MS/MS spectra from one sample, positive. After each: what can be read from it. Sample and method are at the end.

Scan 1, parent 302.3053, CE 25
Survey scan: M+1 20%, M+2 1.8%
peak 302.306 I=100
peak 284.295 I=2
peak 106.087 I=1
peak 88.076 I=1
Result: The ion is C18H40NO2+. Confidence 1.00. It comes off at 1.3 min.

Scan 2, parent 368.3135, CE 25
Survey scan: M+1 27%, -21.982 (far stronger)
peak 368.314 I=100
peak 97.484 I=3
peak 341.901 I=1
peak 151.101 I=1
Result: The ion is C20H43NNaO3+. This ion alone may not settle the call. It comes off at 1.4 min.

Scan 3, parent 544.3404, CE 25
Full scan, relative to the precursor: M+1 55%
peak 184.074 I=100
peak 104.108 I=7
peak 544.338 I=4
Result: Likely the lipid LPC 20:4 (C28H50NO7P, [M+H]+). Confidence 0.80. It comes off at 1.4 min.
Peak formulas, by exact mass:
- m/z 104.108 C5H14NO+
- m/z 184.074 C5H15NO4P+
- m/z 544.338 precursor

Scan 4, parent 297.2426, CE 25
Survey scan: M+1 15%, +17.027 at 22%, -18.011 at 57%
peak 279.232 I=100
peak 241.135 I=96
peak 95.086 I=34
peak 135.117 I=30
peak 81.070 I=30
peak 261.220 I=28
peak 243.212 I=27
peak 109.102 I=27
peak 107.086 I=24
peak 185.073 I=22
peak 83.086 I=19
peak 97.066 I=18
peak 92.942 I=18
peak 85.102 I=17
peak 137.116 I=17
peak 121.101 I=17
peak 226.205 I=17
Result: The ion is C18H33O3+. It comes off at 1.4 min.

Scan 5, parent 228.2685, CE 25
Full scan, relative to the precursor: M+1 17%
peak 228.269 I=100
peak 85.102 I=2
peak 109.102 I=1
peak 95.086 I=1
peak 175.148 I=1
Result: The ion is C15H34N+. It comes off at 1.4 min.

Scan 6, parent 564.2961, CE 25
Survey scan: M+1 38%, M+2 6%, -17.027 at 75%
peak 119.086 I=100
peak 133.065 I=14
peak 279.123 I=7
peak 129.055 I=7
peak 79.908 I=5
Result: Best ion formula, uncertain: C33H42NO7+. Confidence 0.60. It comes off at 1.4 min.
Peak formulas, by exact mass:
- m/z 119.086 C9H11+
- m/z 129.055 C6H9O3+
- m/z 133.065 C9H9O+
- m/z 279.123 C15H19O5+

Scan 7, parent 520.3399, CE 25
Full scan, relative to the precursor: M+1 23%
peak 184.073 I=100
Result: Likely the lipid LPC 18:2 (C26H50NO7P, [M+H]+). Confidence 0.84. It comes off at 1.4 min.
Peak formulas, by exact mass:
- m/z 184.073 C5H15NO4P+

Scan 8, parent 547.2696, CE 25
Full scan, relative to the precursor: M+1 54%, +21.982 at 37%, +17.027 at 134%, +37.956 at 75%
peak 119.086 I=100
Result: Small ions: 119.086 C9H11+. Formula candidates: C33H39O7+, score 0.84. The first would be C33H38O7 as [M+H]+. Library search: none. It comes off at 1.4 min.

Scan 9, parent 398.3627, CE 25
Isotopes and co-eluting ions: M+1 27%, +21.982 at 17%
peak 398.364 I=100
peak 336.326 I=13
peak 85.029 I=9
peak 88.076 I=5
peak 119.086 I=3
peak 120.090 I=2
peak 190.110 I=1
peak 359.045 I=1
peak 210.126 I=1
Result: Best ion formula, uncertain: C24H48NO3+. Confidence 0.74. It comes off at 1.4 min.
Peak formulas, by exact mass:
- m/z 85.029 C4H5O2+
- m/z 88.076 C4H10NO+
- m/z 119.086 C9H11+
- m/z 398.364 precursor
Chance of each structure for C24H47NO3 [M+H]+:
- 0.16 CCCCCC=CCC=CCCCCCCCCN(CCO)CCOCCO
- 0.84 something else

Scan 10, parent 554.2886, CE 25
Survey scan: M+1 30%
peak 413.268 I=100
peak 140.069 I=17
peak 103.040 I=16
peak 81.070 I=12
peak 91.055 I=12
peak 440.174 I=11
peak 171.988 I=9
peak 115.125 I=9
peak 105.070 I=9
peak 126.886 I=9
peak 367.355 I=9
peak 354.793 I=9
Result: Small ions: 103.040 C4H7O3+, 91.055 C7H7+, 81.070 C6H9+. No formula scored well. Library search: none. It comes off at 1.4 min.

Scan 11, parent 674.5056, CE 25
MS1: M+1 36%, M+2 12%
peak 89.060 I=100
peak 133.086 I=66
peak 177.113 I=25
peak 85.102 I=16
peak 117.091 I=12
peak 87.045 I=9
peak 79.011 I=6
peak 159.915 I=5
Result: Tentatively CCCCCCCCCCCOCCOCCOCCOCCOCCOCCOCCOCCOCCOCCOCCO or a related isomer (C33H68O12, [M+NH4]+). Likely class: Organooxygen compounds. Confidence 0.60. It comes off at 1.4 min.
Peak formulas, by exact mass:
- m/z 85.102 C6H13+
- m/z 87.045 C4H7O2+
- m/z 89.060 C4H9O2+
- m/z 117.091 C6H13O2+
- m/z 133.086 C6H13O3+
- m/z 177.113 C8H17O4+
Chance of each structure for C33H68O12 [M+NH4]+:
- 0.60 CCCCCCCCCCCOCCOCCOCCOCCOCCOCCOCCOCCOCCOCCOCCO
- 0.40 something else

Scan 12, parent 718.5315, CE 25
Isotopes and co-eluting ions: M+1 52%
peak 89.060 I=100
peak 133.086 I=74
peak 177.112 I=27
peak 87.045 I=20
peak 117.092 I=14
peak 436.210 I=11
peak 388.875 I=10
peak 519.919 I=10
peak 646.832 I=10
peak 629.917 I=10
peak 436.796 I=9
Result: Tentatively CCCCCCCCCCCOCCOCCOCCOCCOCCOCCOCCOCCOCCOCCOCCOCCO or a related isomer (C35H72O13, [M+NH4]+). Likely class: Organooxygen compounds. Confidence 0.64. It comes off at 1.4 min.
Peak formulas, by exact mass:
- m/z 87.045 C4H7O2+
- m/z 89.060 C4H9O2+
- m/z 117.092 C6H13O2+
- m/z 133.086 C6H13O3+
- m/z 177.112 C8H17O4+
Chance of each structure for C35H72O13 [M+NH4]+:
- 0.64 CCCCCCCCCCCOCCOCCOCCOCCOCCOCCOCCOCCOCCOCCOCCOCCO
- 0.36 something else

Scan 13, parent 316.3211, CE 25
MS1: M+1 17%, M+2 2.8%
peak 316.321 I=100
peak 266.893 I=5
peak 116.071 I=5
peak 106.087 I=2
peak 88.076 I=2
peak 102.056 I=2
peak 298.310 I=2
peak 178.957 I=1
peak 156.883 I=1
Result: Small ions: 116.071 C5H10NO2+, 106.087 C4H12NO2+, 102.056 C4H8NO2+, 88.076 C4H10NO+. No formula scored well. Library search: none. It comes off at 1.5 min.

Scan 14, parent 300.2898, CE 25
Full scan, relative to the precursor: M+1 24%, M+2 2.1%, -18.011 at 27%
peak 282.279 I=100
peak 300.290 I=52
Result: The ion is C18H38NO2+. It comes off at 1.5 min.

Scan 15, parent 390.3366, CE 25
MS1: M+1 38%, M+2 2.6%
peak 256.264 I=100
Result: Best ion formula, uncertain: C25H44NO2+. Confidence 0.76. It comes off at 1.5 min.
Peak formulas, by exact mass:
- m/z 256.264 C16H34NO+
Chance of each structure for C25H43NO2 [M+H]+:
- 0.11 N-[2-(4-methoxyphenyl)ethyl]hexadecanamide, CCCCCCCCCCCCCCCC(=O)NCCc1ccc(OC)cc1
- 0.06 N-[(2S)-1-hydroxy-3-phenylpropan-2-yl]hexadecanamide, CCCCCCCCCCCCCCCC(=O)NC(CO)Cc1ccccc1
- 0.83 something else

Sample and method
Organism: Homo sapiens
Instrument: Thermo Q Exactive Orbitrap
This injection: medium: DMEM with 10% fetal bovine serum; method: positive ion mode; genotype: STBD1 knockdown (shSTBD1); extract: methanol-chloroform lipid extraction; material: renal cancer cells; strain: RCC4
Title: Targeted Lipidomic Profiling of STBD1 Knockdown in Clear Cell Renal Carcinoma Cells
